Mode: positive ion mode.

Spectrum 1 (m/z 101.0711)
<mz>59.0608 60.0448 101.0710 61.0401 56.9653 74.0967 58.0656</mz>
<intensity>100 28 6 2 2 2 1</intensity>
Ion C4H9N2O+, likely [M+H]+ of C4H8N2O; structure open. Estimated probability 0.87. RT = 407 s.
Candidates for C4H8N2O [M+H]+, with the chance of each: 13% N-(1-aminoethenyl)acetamide, C=C(N)NC(C)=O; 5% N-(aziridin-2-yl)acetamide, CC(=O)NC1CN1; 5% N-(aziridin-1-yl)acetamide, CC(=O)NN1CC1; 77% not listed
Peak assignments: 59.0608: C2H7N2+; 60.0448: C2H6NO+; 101.0710: C4H9N2O+ (precursor)

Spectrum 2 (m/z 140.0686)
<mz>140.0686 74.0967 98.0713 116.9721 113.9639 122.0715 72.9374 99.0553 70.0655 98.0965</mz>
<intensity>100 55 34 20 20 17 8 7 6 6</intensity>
By mass alone: 99.0553 C4H7N2O+, 70.0655 C4H8N+. RT = 408 s

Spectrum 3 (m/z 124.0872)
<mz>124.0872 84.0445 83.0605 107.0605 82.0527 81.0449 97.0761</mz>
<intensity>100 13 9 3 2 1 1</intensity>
The ion is C6H10N3+. Estimated probability 0.96. RT = 410 s.
Peak assignments: 81.0449: C4H5N2+; 83.0605: C4H7N2+; 97.0761: C5H9N2+; 107.0605: C6H7N2+; 124.0872: C6H10N3+ (precursor)

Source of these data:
Mass spectrometer: Q Exactive
Study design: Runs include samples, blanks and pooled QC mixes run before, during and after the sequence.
Project: Laboratory UC Berkeley Metabolomics
Accession: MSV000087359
